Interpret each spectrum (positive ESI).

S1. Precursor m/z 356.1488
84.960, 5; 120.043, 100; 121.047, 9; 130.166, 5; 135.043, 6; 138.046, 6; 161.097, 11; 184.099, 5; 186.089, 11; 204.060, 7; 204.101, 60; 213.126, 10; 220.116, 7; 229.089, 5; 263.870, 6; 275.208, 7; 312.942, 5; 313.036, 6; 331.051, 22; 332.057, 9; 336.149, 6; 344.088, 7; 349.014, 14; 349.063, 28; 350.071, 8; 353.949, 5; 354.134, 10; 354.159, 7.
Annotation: Best ion formula, uncertain: C20H22NO5+. Estimated probability 0.60. RT = 6.0 min.
Assigned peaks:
  m/z 213.126 C15H17O+
  m/z 204.101 C12H14NO2+
  m/z 186.089 C12H12NO+
  m/z 135.043 C8H7O2+
  m/z 120.043 C7H6NO+

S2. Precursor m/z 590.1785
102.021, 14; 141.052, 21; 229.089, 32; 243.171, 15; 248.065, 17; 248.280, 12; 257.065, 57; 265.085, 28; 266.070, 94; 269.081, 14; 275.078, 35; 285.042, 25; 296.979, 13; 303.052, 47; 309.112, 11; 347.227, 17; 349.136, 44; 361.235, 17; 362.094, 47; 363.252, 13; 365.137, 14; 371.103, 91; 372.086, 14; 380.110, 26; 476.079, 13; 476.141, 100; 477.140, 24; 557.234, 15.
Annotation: Precursor loses C12H20O10 to 266.070. Formula: undetermined. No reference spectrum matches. RT = 6.0 min

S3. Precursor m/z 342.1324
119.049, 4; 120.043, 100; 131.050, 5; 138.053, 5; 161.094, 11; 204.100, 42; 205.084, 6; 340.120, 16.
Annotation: Ion C19H20NO5+, likely [M+H]+ of C19H19NO5; structure open. This scan alone may not settle the call. Estimated probability 0.76. RT = 6.2 min.
Assigned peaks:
  m/z 205.084 C12H13O3+
  m/z 204.100 C12H14NO2+
  m/z 138.053 C7H8NO2+
  m/z 131.050 C9H7O+
  m/z 120.043 C7H6NO+
  m/z 119.049 C8H7O+

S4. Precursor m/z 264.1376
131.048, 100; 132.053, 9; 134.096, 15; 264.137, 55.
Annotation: Ion C18H18NO+, likely [M+H]+ of C18H17NO; structure open. Estimated probability 0.88. RT = 6.3 min.
Chance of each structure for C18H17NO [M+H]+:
  N-methyl-3-phenyl-N-[(Z)-2-phenylethenyl]prop-2-enamide, CN(C=Cc1ccccc1)C(=O)C=Cc1ccccc1 (49%)
  something else (51%)
Assigned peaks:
  m/z 264.137 C18H18NO+ precursor
  m/z 134.096 C9H12N+
  m/z 131.048 C9H7O+

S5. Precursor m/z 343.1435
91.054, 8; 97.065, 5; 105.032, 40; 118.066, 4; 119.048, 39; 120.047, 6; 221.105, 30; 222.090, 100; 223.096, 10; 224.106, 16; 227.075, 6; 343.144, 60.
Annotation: Low-mass fragments fit 91.054 C7H7+. Tentative formulas, best first: C14H23N4O4S+, score 0.21. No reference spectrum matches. RT = 6.3 min

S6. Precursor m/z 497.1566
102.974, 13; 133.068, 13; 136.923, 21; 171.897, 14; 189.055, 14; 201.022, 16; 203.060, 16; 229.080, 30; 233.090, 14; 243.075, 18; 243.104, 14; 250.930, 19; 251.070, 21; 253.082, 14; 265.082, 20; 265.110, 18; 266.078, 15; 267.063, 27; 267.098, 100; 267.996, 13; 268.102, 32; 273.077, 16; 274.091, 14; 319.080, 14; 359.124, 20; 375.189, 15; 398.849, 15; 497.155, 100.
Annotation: Best ion formula, uncertain: C28H26NaO7+. This ion alone may not settle the call. Estimated probability 0.86. RT = 6.4 min.
Assigned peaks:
  m/z 497.155 C28H26NaO7+ precursor
  m/z 319.080 C16H15O7+
  m/z 273.077 C15H13O5+
  m/z 265.082 C15H14NaO3+
  m/z 253.082 C14H14NaO3+
  m/z 251.070 C16H11O3+
  m/z 243.075 C16H12NaO+
  m/z 229.080 C12H14NaO3+
  m/z 189.055 C11H9O3+

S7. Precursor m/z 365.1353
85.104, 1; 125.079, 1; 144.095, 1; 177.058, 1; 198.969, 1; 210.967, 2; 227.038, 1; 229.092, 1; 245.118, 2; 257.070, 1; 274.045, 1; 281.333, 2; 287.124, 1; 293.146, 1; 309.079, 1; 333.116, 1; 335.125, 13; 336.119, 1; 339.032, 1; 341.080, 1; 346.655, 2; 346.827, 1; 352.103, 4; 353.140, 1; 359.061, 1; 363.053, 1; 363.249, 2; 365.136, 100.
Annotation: Best ion formula, uncertain: C20H22NaO5+. This ion alone may not settle the call. RT = 6.6 min

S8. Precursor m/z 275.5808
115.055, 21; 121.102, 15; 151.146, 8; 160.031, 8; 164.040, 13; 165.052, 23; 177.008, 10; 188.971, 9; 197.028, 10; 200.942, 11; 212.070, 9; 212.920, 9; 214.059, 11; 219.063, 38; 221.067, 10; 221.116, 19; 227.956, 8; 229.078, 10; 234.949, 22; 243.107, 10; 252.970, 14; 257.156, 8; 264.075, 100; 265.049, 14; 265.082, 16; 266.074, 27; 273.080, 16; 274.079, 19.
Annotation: Formula: undetermined. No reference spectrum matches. RT = 6.8 min

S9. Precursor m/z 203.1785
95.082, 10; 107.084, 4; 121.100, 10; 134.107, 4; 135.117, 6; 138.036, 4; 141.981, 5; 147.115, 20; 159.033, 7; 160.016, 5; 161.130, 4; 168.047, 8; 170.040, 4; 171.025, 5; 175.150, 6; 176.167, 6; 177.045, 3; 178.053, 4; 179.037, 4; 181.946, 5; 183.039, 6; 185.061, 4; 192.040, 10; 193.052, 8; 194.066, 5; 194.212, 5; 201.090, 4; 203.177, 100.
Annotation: Best ion formula, uncertain: C15H23+. RT = 6.9 min

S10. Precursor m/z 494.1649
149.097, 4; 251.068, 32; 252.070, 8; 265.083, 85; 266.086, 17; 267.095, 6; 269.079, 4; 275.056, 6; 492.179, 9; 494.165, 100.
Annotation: Tentative formulas, best first: C23H28NO11+, score 0.39. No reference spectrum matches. RT = 6.9 min

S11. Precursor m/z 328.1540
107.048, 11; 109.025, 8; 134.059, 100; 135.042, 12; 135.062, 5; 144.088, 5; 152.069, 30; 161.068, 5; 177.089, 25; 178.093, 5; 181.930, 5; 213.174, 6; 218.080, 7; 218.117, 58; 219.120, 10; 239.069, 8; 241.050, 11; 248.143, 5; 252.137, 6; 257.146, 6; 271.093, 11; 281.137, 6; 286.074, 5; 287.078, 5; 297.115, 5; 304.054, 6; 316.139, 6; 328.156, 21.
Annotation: Ion C19H22NO4+, likely [M+H]+ of C19H21NO4; structure open. Estimated probability 0.83. RT = 7.0 min.
Assigned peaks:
  m/z 328.156 C19H22NO4+ precursor
  m/z 271.093 C16H15O4+ (loss of C3H7N)
  m/z 252.137 C17H18NO+ (loss of C2H4O3)
  m/z 248.143 C18H18N+ (loss of CH4O4)
  m/z 241.050 C14H9O4+ (loss of C5H13N)
  m/z 239.069 C15H11O3+ (loss of C4H11NO)
  m/z 218.117 C13H16NO2+
  m/z 218.080 C12H12NO3+
  m/z 177.089 C11H13O2+
  m/z 152.069 C8H10NO2+
  m/z 135.042 C8H7O2+
  m/z 134.059 C8H8NO+
  m/z 107.048 C7H7O+

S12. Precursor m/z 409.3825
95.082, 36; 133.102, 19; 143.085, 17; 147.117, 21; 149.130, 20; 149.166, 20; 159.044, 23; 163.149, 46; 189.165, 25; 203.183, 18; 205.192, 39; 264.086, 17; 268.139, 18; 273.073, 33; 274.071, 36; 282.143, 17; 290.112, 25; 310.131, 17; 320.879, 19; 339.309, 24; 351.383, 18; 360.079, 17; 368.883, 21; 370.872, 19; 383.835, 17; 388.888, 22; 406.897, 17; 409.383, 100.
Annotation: Composition C30H49+; not identified further. This scan alone may not settle the call. Much of the strong signal is not assigned to this ion. RT = 7.0 min

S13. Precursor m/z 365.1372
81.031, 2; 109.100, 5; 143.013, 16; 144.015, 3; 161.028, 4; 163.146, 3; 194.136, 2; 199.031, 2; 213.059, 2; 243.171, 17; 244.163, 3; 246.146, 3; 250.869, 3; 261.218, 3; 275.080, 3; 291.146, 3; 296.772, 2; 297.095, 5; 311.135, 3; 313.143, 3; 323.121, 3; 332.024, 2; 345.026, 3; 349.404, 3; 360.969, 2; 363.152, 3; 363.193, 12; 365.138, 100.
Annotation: Composition C20H22NaO5+; not identified further. This ion alone may not settle the call. RT = 7.1 min

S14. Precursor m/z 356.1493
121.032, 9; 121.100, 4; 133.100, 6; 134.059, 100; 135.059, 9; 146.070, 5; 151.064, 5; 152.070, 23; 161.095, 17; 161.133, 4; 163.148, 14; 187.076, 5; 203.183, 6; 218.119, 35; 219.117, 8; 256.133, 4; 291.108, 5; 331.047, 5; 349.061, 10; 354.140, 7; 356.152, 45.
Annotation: Ion C20H22NO5+, likely [M+H]+ of C20H21NO5; structure open. Estimated probability 0.88. RT = 7.1 min.
Assigned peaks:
  m/z 256.133 C16H18NO2+
  m/z 219.117 C17H15+
  m/z 187.076 C12H11O2+
  m/z 161.133 C12H17+
  m/z 161.095 C11H13O+
  m/z 152.070 C8H10NO2+
  m/z 134.059 C8H8NO+
  m/z 133.100 C10H13+
  m/z 121.100 C9H13+

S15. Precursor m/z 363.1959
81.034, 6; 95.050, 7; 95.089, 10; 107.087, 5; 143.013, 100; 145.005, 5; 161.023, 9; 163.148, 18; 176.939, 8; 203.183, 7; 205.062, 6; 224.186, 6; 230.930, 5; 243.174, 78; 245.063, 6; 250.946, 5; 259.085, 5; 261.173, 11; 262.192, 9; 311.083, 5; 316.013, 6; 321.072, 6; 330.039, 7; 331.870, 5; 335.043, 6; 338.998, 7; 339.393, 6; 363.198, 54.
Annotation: Low-mass fragments fit 163.148 C12H19+, 81.034 C5H5O+. Formula: undetermined. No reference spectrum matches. RT = 7.1 min

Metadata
Species: Citrus sinensis
Instrument: maXis 4G
Preparation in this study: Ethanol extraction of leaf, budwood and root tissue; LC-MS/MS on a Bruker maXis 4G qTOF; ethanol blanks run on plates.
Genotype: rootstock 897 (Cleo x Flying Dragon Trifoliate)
Health: Sick
Extract: ethanol
Disease rating: 4.5
Material: Roots
Setting: orchard grove
Strain: Ruby Red scion
Title: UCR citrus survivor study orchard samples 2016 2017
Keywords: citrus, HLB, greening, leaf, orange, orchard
